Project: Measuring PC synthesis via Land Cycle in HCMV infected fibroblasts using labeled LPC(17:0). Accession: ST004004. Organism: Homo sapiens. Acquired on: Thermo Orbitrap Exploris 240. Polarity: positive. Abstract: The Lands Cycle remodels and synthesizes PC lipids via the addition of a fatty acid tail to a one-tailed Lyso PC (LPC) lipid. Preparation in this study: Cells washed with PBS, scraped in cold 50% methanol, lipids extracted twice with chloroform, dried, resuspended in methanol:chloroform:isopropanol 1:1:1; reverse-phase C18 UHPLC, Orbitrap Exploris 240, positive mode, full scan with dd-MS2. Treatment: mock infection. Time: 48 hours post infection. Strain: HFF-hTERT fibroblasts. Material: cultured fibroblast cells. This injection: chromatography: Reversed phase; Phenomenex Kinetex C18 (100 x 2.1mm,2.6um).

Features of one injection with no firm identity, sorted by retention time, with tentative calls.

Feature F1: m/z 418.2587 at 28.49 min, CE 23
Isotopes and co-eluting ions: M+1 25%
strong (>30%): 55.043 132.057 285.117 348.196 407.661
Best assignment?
Best ion formula, uncertain: C24H36NO5+. Estimated probability 0.54.

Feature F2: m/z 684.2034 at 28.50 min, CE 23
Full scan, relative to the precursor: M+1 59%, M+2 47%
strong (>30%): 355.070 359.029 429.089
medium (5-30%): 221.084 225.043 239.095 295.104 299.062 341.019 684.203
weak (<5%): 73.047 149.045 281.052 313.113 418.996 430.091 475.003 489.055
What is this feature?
Reads as siloxane background ion. Estimated probability 0.95.

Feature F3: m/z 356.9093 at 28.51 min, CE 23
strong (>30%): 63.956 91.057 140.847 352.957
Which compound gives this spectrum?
Reads as inorganic or metal-containing ion. Estimated probability 0.65. The spectrum may be mixed.

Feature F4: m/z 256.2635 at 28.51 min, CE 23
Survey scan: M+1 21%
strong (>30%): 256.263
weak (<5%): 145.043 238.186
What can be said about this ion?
Best ion formula, uncertain: C16H34NO+. This scan alone may not settle the call.

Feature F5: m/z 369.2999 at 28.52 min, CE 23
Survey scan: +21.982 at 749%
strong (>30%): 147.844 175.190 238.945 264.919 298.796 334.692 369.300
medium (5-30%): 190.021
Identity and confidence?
Best ion formula, uncertain: C22H41O4+. This scan alone may not settle the call. Much of the strong signal is not assigned to this ion.

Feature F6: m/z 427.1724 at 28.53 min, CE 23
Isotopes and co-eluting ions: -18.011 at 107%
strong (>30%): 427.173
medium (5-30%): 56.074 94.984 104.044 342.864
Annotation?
Best ion formula, uncertain: C22H28NaO7+. This ion alone may not settle the call.

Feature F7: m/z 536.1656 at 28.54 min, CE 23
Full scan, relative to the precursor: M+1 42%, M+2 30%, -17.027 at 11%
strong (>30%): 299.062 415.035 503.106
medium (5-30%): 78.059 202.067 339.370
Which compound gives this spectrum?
Reads as siloxane background ion. Estimated probability 0.95.

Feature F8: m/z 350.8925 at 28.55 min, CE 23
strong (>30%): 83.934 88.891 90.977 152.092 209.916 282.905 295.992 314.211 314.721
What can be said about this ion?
Reads as inorganic or metal-containing ion. Estimated probability 0.65.
